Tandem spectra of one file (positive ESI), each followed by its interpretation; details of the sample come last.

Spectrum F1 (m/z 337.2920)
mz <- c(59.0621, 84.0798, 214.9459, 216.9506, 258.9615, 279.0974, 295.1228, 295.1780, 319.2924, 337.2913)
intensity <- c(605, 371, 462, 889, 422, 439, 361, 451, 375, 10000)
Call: Fragments with one fitting formula: 84.0798 C5H10N+. Eluted at 2.6 min.

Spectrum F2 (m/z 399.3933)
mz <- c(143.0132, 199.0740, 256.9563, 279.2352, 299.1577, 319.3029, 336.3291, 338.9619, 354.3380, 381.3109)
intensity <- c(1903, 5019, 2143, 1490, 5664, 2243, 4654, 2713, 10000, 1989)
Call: Tentative composition C24H51N2O2+. Eluted at 2.6 min.

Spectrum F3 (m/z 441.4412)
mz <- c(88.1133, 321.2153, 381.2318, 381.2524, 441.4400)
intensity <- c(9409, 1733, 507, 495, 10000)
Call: Fragments with one fitting formula: 88.1133 C5H14N+. Candidate ion formulas, none certain: C27H57N2O2+ 0.21. Eluted at 2.6 min.

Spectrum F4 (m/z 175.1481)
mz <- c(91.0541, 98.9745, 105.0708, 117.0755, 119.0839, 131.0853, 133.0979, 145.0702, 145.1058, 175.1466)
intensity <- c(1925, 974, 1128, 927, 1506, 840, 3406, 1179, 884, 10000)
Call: Fragments with one fitting formula: 131.0853 C10H11+, 105.0708 C8H9+, 91.0541 C7H7+. Eluted at 2.6 min.

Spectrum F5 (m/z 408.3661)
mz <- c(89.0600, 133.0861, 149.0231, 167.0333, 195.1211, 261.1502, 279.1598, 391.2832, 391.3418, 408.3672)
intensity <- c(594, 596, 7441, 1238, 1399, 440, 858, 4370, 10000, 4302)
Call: [M+NH4]+ of C22H46O5; a weak lead is 2-[2-[2-(2-tetradecoxyethoxy)ethoxy]ethoxy]ethanol, CCCCCCCCCCCCCCOCCOCCOCCOCCO or something close to it. Eluted at 2.7 min.

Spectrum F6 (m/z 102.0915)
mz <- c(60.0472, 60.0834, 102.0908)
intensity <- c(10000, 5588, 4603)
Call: Tentative composition C5H12NO+. Eluted at 2.7 min.

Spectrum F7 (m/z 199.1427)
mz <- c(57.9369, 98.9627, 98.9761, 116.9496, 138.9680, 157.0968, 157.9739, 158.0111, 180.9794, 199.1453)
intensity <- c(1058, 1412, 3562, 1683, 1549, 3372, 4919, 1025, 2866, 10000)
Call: Losses from the precursor: C3H6 to 157.0968. Eluted at 2.8 min.

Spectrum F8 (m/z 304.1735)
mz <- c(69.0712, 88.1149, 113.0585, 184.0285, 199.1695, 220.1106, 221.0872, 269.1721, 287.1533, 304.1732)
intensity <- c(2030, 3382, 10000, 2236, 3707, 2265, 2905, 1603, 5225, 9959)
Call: Tentative composition C14H26NO6+. The call may need more than this one scan. Eluted at 2.8 min.

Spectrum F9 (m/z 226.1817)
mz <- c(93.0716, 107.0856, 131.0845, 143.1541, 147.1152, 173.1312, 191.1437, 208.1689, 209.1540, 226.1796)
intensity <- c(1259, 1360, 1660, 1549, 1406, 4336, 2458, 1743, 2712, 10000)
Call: Composition C13H24NO2+; not identified further. A better scan would help confirm this. Eluted at 3.0 min.
Assigned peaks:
  107.0856 C8H11+
  131.0845 C10H11+
  173.1312 C13H17+
  191.1437 C13H19O+
  208.1689 C13H22NO+
  209.1540 C13H21O2+
  226.1796 C13H24NO2+ (precursor)

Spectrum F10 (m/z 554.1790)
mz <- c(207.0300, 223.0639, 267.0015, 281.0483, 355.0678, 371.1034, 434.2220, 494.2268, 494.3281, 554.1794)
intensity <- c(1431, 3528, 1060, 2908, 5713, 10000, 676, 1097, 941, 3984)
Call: Candidate ion formulas, none certain: C24H32N3O10S+ 0.16. Eluted at 3.1 min.

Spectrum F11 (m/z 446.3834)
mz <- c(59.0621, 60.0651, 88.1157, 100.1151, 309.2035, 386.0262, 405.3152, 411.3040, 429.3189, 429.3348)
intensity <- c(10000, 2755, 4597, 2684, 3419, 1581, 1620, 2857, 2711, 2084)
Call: Unknown. Eluted at 3.3 min.

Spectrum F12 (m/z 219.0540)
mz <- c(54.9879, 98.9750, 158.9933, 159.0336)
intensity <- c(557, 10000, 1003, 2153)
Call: Likely metal adduct ion. Eluted at 3.5 min.

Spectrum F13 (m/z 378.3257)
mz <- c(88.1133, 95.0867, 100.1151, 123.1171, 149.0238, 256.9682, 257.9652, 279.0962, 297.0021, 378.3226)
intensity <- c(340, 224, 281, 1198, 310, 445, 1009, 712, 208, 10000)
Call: Fragments with one fitting formula: 123.1171 C9H15+, 95.0867 C7H11+, 88.1133 C5H14N+. Eluted at 3.5 min.

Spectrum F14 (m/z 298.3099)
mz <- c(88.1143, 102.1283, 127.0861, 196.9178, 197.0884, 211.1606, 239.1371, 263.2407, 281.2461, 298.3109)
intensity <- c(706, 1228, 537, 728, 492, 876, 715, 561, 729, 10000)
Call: Tentative composition C19H40NO+. Eluted at 3.7 min.

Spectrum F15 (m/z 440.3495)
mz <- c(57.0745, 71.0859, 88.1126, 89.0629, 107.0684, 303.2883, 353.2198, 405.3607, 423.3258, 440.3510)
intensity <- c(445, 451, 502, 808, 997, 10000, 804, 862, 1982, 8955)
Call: Tentative composition C27H47NNaO2+. Another ion of the same compound would help confirm this. Eluted at 4.0 min.
Assigned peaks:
  71.0859 C5H11+
  88.1126 C5H14N+
  423.3258 C27H44NaO2+
  440.3510 C27H47NNaO2+ (precursor)

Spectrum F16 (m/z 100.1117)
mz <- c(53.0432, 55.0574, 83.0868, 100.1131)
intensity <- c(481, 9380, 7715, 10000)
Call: Composition C6H14N+; not identified further. Eluted at 4.3 min.

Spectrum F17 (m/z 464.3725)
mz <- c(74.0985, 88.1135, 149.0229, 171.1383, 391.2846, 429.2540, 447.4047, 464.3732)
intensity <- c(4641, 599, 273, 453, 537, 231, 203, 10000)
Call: Tentative composition C28H50NO4+. A better scan would help confirm this. Eluted at 4.4 min.

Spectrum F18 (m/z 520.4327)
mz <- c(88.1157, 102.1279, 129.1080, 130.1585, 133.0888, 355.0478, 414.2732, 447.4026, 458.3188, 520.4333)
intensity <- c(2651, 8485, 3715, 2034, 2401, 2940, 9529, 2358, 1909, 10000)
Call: Fragments with one fitting formula: 130.1585 C8H20N+, 102.1279 C6H16N+. Eluted at 4.4 min.

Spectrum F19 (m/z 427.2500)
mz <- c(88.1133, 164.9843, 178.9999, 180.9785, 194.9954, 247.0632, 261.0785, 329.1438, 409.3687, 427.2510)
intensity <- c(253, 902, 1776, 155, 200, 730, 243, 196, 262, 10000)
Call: Candidate ion formulas, none certain: C26H36ClN2O+ 0.08. Eluted at 4.6 min.

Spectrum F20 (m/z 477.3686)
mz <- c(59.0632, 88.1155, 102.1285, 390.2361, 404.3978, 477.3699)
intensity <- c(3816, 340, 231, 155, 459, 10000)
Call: Tentative composition C28H49N2O4+. Another ion of the same compound would help confirm this. Eluted at 4.7 min.

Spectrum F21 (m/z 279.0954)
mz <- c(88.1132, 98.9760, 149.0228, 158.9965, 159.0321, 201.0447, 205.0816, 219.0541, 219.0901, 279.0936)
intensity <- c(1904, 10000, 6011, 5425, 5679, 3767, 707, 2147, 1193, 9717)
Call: Composition C18H16OP+; not identified further. Some main peaks are unassigned, so the spectrum may be mixed. Eluted at 4.8 min.

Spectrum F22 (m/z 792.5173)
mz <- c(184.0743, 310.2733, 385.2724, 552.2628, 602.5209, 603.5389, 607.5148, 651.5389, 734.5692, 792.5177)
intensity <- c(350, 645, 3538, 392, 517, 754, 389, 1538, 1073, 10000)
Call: Tentative composition C44H75NO9P+. Another ion of the same compound would help confirm this. Eluted at 5.4 min.
Assigned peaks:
  310.2733 C19H36NO2+
  651.5389 C43H71O4+
  792.5177 C44H75NO9P+ (precursor)

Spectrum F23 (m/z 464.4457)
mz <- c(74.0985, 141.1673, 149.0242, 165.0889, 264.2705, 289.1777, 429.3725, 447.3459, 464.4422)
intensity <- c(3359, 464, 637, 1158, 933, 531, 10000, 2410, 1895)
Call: Composition C30H58NO2+; not identified further. Another ion of the same compound would help confirm this. Some main peaks are unassigned, so the spectrum may be mixed. Eluted at 5.5 min.

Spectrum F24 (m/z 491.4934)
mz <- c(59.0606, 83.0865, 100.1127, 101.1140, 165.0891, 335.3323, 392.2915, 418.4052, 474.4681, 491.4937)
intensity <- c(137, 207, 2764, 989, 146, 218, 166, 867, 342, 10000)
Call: Ion C32H63N2O+, likely [M+H]+ of C32H62N2O; structure open. Eluted at 5.5 min.
Assigned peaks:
  59.0606 C2H7N2+
  83.0865 C6H11+
  100.1127 C6H14N+
  335.3323 C23H43O+
  418.4052 C28H52NO+
  474.4681 C32H60NO+
  491.4937 C32H63N2O+ (precursor)
Ranked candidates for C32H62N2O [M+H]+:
  CCCCCCCCC=CCCCCCCCCCCCCC(=O)NC1CC(C)(C)NC(C)(C)C1 (in silico), p=0.13
  none of these, p=0.87

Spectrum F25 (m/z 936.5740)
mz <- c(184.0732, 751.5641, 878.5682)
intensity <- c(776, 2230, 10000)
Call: Probably PS 48:12, C54H82NO10P, as [M+H]+. Eluted at 5.6 min.
Assigned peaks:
  184.0732 C5H15NO4P+
  878.5682 C52H81NO8P+

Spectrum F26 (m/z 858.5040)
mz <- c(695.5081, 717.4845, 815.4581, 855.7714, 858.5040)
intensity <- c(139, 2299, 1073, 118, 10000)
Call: A weak lead: PE 44:12, C49H74NO8P, [M+Na]+. Eluted at 5.6 min.
Assigned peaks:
  717.4845 C47H66NaO4+
  815.4581 C47H69NaO8P+
  858.5040 C49H74NNaO8P+ (precursor)

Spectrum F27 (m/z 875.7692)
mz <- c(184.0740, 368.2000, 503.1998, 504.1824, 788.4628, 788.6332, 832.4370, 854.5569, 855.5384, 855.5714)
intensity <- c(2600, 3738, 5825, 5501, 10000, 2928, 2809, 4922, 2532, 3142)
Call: Tentative composition C50H103N2O9+. A better scan would help confirm this. Eluted at 5.7 min.

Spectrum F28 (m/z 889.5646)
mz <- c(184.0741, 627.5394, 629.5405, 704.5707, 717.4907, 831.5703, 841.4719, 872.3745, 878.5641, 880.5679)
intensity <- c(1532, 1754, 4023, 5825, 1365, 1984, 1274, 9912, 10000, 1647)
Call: Tentative composition C47H84O13P+. What was isolated is the M+2 isotope of that ion. Eluted at 5.7 min.

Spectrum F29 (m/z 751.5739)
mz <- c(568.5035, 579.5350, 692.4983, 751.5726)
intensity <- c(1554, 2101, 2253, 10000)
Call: Probably SM 36:2;O2, C41H81N2O6P, as [M+Na]+. A better scan would help confirm this. Eluted at 6.1 min.
Assigned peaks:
  692.4983 C38H72NNaO6P+
  751.5726 C41H81N2NaO6P+ (precursor)

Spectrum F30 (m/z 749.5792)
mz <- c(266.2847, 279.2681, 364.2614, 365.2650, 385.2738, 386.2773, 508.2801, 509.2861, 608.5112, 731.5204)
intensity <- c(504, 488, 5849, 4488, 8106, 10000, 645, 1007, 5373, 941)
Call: Candidate ion formulas, none certain: C40H82N2O8P+ 0.20. Eluted at 6.5 min.

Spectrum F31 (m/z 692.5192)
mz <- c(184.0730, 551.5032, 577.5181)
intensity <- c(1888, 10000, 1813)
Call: Composition C37H75NO8P+; not identified further. Likely class: Glycerophospholipids. A better scan would help confirm this. Eluted at 6.6 min.
Assigned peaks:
  184.0730 C5H15NO4P+
  551.5032 C35H67O4+

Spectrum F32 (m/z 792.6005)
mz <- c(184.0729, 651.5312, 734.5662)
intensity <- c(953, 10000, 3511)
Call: A weak lead: HexCer 38:2;O3, C44H83NO9, [M+Na]+. Another ion of the same compound would help confirm this. Eluted at 6.7 min.

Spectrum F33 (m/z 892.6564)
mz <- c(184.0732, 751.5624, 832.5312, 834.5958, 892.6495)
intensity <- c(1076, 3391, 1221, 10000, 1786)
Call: Tentative composition C48H94NO11S+. A better scan would help confirm this. Eluted at 6.7 min.

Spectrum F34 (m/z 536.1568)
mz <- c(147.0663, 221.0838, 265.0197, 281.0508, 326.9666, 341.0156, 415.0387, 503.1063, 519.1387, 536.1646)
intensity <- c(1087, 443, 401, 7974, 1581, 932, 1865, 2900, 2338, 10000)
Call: Likely siloxane background ion. Eluted at 6.8 min.

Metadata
Sample metadata: run type: pooled QC
Study: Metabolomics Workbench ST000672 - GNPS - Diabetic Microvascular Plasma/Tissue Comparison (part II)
